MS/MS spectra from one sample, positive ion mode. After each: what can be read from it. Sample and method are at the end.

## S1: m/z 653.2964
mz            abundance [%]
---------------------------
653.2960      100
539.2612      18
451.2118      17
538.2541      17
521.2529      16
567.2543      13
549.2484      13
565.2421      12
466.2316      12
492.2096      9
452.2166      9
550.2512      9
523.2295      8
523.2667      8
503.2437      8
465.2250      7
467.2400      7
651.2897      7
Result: Likely formula C37H40N4O7 ([M+H]+, ion C37H41N4O7+). Eluted at 8.2 min.
Peak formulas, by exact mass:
  565.2421: C33H33N4O5+ loss of C4H8O2
  550.2512: C30H36N3O7+ loss of C7H5N
  549.2484: C33H33N4O4+ loss of C4H8O3
  521.2529: C32H33N4O3+ loss of C5H8O4
  492.2096: C27H30N3O6+ loss of C10H11NO
  467.2400: C28H35O6+ loss of C9H6N4O
  466.2316: C26H32N3O5+ loss of C11H9NO2
  452.2166: C25H30N3O5+

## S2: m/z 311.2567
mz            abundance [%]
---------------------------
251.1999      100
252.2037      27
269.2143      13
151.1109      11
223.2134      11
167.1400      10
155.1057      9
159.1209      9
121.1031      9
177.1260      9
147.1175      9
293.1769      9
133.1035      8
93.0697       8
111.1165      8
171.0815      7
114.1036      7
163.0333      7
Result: Best ion formula, uncertain: C19H35O3+. Eluted at 7.5 min.
Peak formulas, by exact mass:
  251.1999: C16H27O2+ loss of C3H8O
  155.1057: C9H15O2+ loss of C10H20O
  151.1109: C10H15O+ loss of C9H20O2
  111.1165: C8H15+
  93.0697: C7H9+
Structure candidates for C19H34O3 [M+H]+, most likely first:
  S-Methoprene, COC(C)(C)CCCC(C)CC=CC(C)=CC(=O)OC(C)C (26%)
  COC(CCC(C)CC=CC(C)=CC(=O)OC(C)C)C(C)C (13%)
  CC(C=CCC(C)CCCC(C)(C)CO)=CC(=O)OC(C)C (12%)
  none of these (49%)

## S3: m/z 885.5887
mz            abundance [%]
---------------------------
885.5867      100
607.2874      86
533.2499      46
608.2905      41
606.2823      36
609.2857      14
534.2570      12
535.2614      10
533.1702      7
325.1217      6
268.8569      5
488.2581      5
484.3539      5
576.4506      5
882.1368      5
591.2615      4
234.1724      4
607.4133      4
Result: Likely formula C56H76N4O5 ([M+H]+, ion C56H77N4O5+). Eluted at 10.9 min.

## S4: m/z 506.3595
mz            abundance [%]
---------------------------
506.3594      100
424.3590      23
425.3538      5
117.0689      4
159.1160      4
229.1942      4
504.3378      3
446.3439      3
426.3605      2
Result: Fragments with one fitting formula: 159.1160 C12H15+, 117.0689 C9H9+. No confident formula. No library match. Eluted at 9.3 min.

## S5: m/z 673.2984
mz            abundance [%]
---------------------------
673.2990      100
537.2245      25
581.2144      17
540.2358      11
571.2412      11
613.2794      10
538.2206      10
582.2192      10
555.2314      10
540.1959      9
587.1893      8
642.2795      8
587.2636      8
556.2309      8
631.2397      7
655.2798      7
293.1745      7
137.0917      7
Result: Best ion formula, uncertain: C38H42N4NaO6+. Another ion of the same compound would help confirm this. Eluted at 9.3 min.
Peak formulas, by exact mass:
  673.2990: C38H42N4NaO6+ (precursor)
  642.2795: C37H39N4NaO5+•
  587.1893: C32H28N4NaO6+ loss of C6H14
  571.2412: C36H36NaO5+ loss of C2H6N4O
  555.2314: C30H34N3NaO6+•
  137.0917: C4H13N2O3+

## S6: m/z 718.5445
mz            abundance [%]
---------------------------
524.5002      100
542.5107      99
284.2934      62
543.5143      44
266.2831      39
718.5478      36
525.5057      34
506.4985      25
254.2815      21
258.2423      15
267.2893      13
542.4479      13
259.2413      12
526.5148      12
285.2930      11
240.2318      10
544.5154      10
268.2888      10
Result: [M+H]+ of C39H75NO10; probably CCCCCCCCCCCCCCCC(O)C(COC1OC(C(=O)O)C(O)C(O)C1O)NC(=O)C(O)CCCCCCCCCCCCC or a near isomer. Eluted at 9.5 min.
Peak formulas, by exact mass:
  718.5478: C39H76NO10+ (precursor)
  542.5107: C33H68NO4+ loss of C6H8O6
  526.5148: C33H68NO3+ loss of C6H8O7
  524.5002: C33H66NO3+ loss of C6H10O7
  284.2934: C18H38NO+
  266.2831: C18H36N+
  259.2413: C19H31+
  258.2423: C15H32NO2+
  240.2318: C15H30NO+
Structure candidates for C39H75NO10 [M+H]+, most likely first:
  CCCCCCCCCCCCCCCC(O)C(COC1OC(C(=O)O)C(O)C(O)C1O)NC(=O)C(O)CCCCCCCCCCCCC (73%)
  none of these (27%)

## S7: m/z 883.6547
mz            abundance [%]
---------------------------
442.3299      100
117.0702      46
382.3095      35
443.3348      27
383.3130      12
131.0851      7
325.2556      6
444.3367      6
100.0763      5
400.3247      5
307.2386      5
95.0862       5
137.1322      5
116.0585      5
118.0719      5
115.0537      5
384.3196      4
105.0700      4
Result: The ion at 442.3299 would be the monomer if this is a proton-bound dimer. Fragments with one fitting formula: 137.1322 C10H17+, 131.0851 C10H11+, 117.0702 C9H9+. No confident formula. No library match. Eluted at 8.3 min.

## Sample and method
Organism or sample type: Alcyonacea (coral)
Mass spectrometer: maXis 4G
Study design: Extracts of coral samples and some cyanobacterial collections were profiled by LC-MS/MS for a GNPS molecular networking survey.
Preparation in this study: Extracts analysed on a maXis 4G Q-TOF mass spectrometer.
Sample: material: coral extract; method: maXis 4G, LC-MS/MS
Dataset: SIO coral
Keywords: coral
